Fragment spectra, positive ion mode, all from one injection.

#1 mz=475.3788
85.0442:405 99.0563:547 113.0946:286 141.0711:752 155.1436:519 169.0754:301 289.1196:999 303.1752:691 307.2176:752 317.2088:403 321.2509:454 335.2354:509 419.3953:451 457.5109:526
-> The ion is C30H51O4+. A better scan would help confirm this. Much of the strong signal is not assigned to this ion. Retention time: 50.2 min.

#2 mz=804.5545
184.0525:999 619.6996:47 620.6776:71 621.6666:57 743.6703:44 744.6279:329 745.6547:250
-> Probably PC 38:7, C46H78NO8P, as [M+H]+. Confidence 0.77. Retention time: 50.3 min.

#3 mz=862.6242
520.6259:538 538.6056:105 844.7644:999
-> Ion formula probably C46H88NO13+. A better scan would help confirm this. Much of the strong signal is not assigned to this ion. Retention time: 50.3 min.

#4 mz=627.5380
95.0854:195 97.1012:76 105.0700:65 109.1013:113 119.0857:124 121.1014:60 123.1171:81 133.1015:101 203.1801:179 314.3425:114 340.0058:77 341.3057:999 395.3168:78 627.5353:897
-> Ion formula probably C41H71O4+. Retention time: 50.4 min.
Annotated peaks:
  95.0854: C7H11+
  97.1012: C7H13+
  105.0700: C8H9+
  109.1013: C8H13+
  119.0857: C9H11+
  121.1014: C9H13+
  123.1171: C9H15+
  133.1015: C10H13+
  203.1801: C15H23+
  341.3057: C21H41O3+
  395.3168: C24H43O4+
  627.5353: C41H71O4+ (precursor)

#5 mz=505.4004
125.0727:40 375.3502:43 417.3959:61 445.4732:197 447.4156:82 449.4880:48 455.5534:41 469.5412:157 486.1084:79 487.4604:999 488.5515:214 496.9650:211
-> The ion is C30H53N2O4+. A better scan would help confirm this. Much of the strong signal is not assigned to this ion. Retention time: 50.5 min.

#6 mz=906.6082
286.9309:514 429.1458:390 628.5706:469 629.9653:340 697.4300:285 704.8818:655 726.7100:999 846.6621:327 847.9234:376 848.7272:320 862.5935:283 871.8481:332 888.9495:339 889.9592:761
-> Ion formula probably C47H89NO13P+. A better scan would help confirm this. Much of the strong signal is not assigned to this ion. Retention time: 50.5 min.

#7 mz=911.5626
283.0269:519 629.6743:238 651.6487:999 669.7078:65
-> Ion formula probably C47H85NaO13P+. A better scan would help confirm this. Retention time: 50.7 min.

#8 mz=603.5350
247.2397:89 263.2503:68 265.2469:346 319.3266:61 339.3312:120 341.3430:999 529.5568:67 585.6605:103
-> Ion formula probably C39H71O4+. Confidence 0.76. Retention time: 50.9 min.
Annotated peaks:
  341.3430: C22H45O2+

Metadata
Sample origin: Homo sapiens
Instrument: LTQ Orbitrap Velos
Preparation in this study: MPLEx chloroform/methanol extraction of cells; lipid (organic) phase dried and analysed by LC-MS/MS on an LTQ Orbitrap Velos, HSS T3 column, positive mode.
Sample metadata: method: lipidomics LC-MS/MS, positive mode, HSS T3, LTQ Orbitrap Velos; treatment: mock infection (no virus); time: 24 h; material: primary lung fibroblasts
Project: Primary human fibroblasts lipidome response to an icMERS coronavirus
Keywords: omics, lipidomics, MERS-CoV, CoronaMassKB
